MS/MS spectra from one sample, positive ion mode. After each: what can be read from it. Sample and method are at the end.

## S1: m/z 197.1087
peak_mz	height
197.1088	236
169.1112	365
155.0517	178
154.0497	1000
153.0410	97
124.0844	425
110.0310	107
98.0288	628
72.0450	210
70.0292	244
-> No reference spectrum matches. Formula: undetermined. Elutes at 5.1 min.

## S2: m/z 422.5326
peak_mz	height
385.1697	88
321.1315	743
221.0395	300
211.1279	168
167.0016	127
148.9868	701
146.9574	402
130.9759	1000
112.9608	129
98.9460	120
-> Likely inorganic or metal-containing ion. This scan alone may not settle the call. Estimated probability 0.78. Elutes at 5.2 min.

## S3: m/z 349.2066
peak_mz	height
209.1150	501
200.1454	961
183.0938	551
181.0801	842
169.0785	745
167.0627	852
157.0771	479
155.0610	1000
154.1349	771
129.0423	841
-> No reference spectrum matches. Formula: undetermined. Elutes at 4.3 min.

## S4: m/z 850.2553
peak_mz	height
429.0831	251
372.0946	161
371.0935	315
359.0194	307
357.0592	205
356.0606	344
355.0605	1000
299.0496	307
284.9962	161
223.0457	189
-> Best ion formula, uncertain: C42H44NO18+. Another ion of the same compound would help confirm this. Estimated probability 0.78. Elutes at 7.6 min.
Peak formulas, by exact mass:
  223.0457 = C7H11O8+
  284.9962 = C6H7NO12+•
  356.0606 = C14H14NO10+
  429.0831 = C21H17O10+

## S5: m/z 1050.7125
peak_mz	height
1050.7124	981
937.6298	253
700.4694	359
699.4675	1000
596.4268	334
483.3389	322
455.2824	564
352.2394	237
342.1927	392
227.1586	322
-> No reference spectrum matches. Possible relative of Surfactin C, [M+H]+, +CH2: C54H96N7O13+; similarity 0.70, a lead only. Formula: undetermined. Elutes at 6.4 min.

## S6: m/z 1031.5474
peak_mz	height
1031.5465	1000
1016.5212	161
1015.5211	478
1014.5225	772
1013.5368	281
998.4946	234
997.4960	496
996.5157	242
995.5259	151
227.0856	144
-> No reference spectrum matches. Formula: undetermined. Neutral losses: H2O to 1013.5368, 2 H2O to 995.5259. Elutes at 4.2 min.

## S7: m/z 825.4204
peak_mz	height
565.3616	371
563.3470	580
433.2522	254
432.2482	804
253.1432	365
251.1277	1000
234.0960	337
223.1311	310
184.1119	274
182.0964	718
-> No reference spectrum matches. Formula: undetermined. Elutes at 4.3 min.

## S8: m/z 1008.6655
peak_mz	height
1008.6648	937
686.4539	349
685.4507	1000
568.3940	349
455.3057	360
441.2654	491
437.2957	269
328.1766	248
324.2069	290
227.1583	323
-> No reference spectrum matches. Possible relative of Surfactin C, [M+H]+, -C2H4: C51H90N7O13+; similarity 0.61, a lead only. Formula: undetermined. Elutes at 6.0 min.

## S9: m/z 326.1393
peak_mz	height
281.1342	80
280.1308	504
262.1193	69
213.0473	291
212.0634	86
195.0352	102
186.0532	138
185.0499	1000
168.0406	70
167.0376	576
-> Best ion formula, uncertain: C19H20NO4+. Some main peaks are unassigned, so the spectrum may be mixed. Elutes at 4.6 min.

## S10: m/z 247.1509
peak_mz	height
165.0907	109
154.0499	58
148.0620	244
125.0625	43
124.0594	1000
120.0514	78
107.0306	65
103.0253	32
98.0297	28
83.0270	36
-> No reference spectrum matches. Formula: undetermined. Elutes at 7.2 min.

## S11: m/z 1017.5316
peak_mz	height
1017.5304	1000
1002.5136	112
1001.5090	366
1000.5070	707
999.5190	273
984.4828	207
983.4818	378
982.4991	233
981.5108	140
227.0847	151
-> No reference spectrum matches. Formula: undetermined. Neutral losses: H2O to 999.5190, 2 H2O to 981.5108. Elutes at 3.9 min.

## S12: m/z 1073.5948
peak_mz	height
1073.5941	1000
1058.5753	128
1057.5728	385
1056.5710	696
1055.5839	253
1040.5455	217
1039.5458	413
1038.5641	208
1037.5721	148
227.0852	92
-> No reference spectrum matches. Formula: undetermined. Neutral losses: H2O to 1055.5839, 2 H2O to 1037.5721. Elutes at 4.6 min.

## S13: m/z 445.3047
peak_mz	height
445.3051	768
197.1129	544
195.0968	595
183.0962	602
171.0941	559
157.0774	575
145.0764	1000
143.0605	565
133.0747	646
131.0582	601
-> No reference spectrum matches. Formula: undetermined. By mass alone: 145.0764 C9H9N2+, 143.0605 C9H7N2+. Elutes at 4.7 min.

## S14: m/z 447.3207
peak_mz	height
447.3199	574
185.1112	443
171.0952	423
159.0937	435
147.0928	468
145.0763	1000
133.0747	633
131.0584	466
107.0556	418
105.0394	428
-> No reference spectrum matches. Formula: undetermined. By mass alone: 145.0763 C9H9N2+. Elutes at 5.4 min.

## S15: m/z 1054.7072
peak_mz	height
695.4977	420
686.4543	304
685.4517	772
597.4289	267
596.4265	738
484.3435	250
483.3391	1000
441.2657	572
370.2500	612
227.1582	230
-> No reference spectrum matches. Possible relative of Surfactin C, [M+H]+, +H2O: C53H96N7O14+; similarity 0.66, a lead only. Formula: undetermined. Elutes at 5.8 min.

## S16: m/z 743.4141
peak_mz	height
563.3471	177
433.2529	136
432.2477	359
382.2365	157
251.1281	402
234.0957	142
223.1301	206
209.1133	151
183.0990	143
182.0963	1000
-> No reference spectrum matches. Formula: undetermined. Elutes at 4.2 min.

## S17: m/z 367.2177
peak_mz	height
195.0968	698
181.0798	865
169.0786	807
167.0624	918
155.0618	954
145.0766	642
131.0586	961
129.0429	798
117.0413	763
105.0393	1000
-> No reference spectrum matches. Formula: undetermined. By mass alone: 145.0766 C9H9N2+. Elutes at 3.9 min.

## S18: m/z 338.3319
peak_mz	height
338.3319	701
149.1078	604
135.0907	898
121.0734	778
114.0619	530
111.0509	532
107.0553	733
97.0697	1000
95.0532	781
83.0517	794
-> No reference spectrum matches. Formula: undetermined. Elutes at 6.8 min.

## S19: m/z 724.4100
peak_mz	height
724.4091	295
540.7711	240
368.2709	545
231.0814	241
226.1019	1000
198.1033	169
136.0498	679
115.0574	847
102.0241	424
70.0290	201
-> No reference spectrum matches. Formula: undetermined. By mass alone: 70.0290 C3H4NO+. Elutes at 4.9 min.

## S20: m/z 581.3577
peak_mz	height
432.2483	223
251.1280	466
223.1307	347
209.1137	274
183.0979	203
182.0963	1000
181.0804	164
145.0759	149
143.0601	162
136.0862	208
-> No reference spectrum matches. Formula: undetermined. By mass alone: 145.0759 C9H9N2+, 143.0601 C9H7N2+. Elutes at 4.5 min.

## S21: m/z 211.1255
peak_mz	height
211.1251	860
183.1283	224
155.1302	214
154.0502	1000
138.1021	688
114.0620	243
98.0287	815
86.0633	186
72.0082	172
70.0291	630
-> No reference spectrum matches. Formula: undetermined. Elutes at 5.0 min.

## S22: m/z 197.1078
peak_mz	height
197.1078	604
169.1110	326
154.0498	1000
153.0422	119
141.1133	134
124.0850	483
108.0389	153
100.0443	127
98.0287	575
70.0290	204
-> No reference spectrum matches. Formula: undetermined. Elutes at 4.0 min.

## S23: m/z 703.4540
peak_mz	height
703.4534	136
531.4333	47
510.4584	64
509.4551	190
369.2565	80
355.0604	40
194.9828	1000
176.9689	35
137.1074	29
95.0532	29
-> Best ion formula, uncertain: C35H69NaO10P+. Another ion of the same compound would help confirm this. Elutes at 7.1 min.

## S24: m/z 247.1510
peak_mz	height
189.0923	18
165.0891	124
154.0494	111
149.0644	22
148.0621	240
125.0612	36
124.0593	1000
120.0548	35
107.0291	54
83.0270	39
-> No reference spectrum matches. Formula: undetermined. Elutes at 7.7 min.

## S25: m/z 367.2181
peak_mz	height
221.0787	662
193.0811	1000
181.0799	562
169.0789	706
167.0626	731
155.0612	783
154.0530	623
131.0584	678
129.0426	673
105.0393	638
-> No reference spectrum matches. Formula: undetermined. Elutes at 4.3 min.

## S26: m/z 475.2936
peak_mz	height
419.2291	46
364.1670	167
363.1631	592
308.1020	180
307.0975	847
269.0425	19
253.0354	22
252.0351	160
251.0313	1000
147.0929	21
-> Best ion formula, uncertain: C26H35N8O+. Another ion of the same compound would help confirm this. Some main peaks are unassigned, so the spectrum may be mixed. Elutes at 5.7 min.

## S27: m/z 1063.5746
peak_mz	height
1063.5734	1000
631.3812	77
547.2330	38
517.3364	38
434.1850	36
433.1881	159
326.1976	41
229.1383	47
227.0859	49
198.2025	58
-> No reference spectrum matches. Formula: undetermined. Elutes at 3.9 min.

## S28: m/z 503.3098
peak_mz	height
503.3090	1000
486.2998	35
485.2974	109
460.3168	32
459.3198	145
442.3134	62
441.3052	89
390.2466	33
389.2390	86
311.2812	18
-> Best ion formula, uncertain: C26H44N2NaO6+. Elutes at 5.7 min.

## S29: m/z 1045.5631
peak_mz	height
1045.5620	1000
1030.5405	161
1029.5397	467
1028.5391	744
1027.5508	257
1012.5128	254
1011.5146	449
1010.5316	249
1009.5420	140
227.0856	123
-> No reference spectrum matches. Formula: undetermined. Neutral losses: H2O to 1027.5508, 2 H2O to 1009.5420. Elutes at 4.3 min.

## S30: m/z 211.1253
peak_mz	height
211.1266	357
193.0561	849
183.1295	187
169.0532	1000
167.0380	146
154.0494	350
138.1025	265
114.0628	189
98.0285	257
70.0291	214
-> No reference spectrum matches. Formula: undetermined. Neutral losses: CO to 183.1295. Elutes at 4.0 min.

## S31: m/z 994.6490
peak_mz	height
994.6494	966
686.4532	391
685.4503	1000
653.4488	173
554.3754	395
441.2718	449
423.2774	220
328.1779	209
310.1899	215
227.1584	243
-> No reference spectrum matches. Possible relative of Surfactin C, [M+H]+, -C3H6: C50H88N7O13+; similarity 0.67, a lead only. Formula: undetermined. Elutes at 5.8 min.

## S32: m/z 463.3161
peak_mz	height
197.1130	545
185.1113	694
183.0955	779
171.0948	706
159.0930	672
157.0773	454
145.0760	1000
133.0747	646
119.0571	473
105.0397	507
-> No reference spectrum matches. Formula: undetermined. By mass alone: 145.0760 C9H9N2+. Elutes at 4.7 min.

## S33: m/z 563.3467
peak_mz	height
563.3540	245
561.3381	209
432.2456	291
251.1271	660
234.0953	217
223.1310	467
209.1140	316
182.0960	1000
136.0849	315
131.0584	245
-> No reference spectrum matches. Formula: undetermined. Elutes at 4.5 min.

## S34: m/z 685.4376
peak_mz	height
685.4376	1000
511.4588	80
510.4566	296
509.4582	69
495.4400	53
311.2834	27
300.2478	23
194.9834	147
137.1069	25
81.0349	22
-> Best ion formula, uncertain: C37H67O7P2+. This scan alone may not settle the call. Estimated probability 0.87. Elutes at 7.3 min.
Peak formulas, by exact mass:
  495.4400 = C31H59O4+ loss of C6H8O3P2
  509.4582 = C32H61O4+ loss of C5H6O3P2
  685.4376 = C37H67O7P2+ precursor

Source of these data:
Organism or sample type: Staphylococcus sp.
Mass spectrometer: impact HD
Medium: TSB
Setting: human skin isolate
Extract: SPE HLB, 100% MeOH elution
Material: culture extract of skin isolate
Dataset: Human Skin Microbiome Isolates
